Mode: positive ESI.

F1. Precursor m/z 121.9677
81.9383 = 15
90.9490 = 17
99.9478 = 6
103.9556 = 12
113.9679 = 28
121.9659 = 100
Reads as inorganic or metal-containing ion. Confidence 0.65. tR 10.5 min.

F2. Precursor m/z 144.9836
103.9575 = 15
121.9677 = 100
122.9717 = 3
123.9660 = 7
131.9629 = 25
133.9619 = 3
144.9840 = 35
Tentative composition C5H2N2NaS+. The call may need more than this one scan. Much of the strong signal is not assigned to this ion. tR 10.4 min.

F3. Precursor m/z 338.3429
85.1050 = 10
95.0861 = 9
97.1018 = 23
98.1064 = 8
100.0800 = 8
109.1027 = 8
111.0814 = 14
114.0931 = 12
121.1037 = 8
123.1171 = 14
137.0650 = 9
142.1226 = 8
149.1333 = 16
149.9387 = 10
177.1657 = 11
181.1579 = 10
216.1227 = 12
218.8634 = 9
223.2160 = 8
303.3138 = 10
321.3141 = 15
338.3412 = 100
No formula scored well. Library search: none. tR 10.3 min.

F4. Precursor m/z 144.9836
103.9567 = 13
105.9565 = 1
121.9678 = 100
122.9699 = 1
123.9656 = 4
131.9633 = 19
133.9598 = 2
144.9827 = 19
Tentative composition C5H2N2NaS+. The call may need more than this one scan. Much of the strong signal is not assigned to this ion. tR 10.4 min.

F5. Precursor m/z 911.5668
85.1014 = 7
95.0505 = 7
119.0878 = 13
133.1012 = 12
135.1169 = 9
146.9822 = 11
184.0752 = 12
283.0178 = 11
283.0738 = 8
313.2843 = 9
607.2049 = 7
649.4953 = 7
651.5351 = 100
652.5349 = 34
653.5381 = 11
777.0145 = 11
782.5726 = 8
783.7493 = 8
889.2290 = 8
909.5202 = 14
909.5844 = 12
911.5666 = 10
Probably PI 40:6, C49H83O13P, as [M+H]+. Confidence 0.74. tR 10.6 min.
Assigned peaks: m/z 911.5666 precursor; m/z 652.5349 C39H72O7+•; m/z 649.4953 C35H69O10+; m/z 283.0738 C13H16O5P+; m/z 283.0178 C15H8O4P+; m/z 184.0752 C9H12O4+•; m/z 133.1012 C10H13+; m/z 95.0505 C6H7O+; m/z 85.1014 C6H13+

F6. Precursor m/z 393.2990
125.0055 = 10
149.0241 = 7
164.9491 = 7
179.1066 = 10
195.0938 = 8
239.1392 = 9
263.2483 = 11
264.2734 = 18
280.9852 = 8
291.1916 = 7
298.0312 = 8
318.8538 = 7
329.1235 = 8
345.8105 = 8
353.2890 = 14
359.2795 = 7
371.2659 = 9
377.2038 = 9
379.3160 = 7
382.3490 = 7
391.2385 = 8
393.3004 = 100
Tentative composition C22H42NaO4+. Another ion of the same compound would help confirm this. tR 10.7 min.

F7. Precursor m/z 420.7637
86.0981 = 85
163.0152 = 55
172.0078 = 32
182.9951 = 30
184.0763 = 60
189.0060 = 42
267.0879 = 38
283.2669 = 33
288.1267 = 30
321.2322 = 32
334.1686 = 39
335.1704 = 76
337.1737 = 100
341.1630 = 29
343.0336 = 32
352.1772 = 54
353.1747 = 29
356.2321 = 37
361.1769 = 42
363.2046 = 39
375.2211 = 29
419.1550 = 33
No formula scored well. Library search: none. tR 10.7 min.

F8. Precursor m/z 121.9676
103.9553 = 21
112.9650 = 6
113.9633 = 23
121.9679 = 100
Reads as inorganic or metal-containing ion. This scan alone may not settle the call. Confidence 0.75. tR 10.5 min.

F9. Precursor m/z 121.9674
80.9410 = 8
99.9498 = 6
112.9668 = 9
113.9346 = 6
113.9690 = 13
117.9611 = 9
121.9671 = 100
Reads as inorganic or metal-containing ion. Confidence 0.65. tR 10.3 min.

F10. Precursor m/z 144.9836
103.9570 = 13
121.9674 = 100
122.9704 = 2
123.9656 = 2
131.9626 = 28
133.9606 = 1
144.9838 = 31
Tentative composition C5H2N2NaS+. The call may need more than this one scan. Much of the strong signal is not assigned to this ion. tR 10.4 min.

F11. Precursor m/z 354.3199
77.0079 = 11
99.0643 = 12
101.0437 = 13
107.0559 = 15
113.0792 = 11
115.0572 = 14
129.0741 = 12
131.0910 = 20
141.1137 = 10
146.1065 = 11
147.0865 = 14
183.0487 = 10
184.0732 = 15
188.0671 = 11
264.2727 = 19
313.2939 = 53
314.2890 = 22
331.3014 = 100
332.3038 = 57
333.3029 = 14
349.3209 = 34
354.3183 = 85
No formula scored well. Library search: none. tR 10.8 min.

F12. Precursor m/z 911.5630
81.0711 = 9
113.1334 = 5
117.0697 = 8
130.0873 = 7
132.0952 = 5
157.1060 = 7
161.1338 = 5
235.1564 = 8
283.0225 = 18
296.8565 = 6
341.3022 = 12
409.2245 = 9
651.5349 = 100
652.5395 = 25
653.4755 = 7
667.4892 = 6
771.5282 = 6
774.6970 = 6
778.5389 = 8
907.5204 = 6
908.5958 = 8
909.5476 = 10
A weak lead: PI 40:6, C49H83O13P, [M+H]+. Confidence 0.58. tR 10.6 min.
Assigned peaks: m/z 667.4892 C42H68O4P+; m/z 653.4755 C41H66O4P+; m/z 409.2245 C22H33O7+; m/z 283.0225 C8H12O9P+; m/z 235.1564 C11H23O5+; m/z 161.1338 C12H17+; m/z 113.1334 C8H17+; m/z 81.0711 C6H9+

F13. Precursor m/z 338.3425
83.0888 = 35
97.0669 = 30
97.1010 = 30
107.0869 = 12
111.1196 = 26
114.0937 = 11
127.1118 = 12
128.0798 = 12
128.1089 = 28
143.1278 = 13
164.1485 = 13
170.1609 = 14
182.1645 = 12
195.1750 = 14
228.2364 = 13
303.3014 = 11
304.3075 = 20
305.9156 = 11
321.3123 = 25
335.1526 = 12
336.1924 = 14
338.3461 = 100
The ion is C22H44NO+. This scan alone may not settle the call. tR 10.3 min.

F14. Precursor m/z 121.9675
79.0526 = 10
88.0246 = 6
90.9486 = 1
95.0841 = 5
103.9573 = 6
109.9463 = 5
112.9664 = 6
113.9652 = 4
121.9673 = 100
Reads as inorganic or metal-containing ion. This scan alone may not settle the call. Confidence 0.77. tR 10.6 min.

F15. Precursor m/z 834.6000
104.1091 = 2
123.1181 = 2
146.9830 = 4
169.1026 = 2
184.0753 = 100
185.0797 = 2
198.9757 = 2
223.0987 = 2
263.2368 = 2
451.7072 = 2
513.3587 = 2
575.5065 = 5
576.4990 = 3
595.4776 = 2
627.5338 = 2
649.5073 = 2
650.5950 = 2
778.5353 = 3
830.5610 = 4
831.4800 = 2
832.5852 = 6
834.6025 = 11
Probably PC 40:6, C48H84NO8P, as [M+H]+. Confidence 0.82. tR 10.6 min.
Assigned peaks: m/z 834.6025 precursor; m/z 575.5065 C37H67O4+; m/z 184.0753 C5H15NO4P+

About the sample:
Species: Mus musculus
MS platform: maXis 4G
Preparation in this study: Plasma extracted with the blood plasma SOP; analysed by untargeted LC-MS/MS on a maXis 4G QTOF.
Group: specific-pathogen-free mouse
Study: Nobel twin study blood plasma
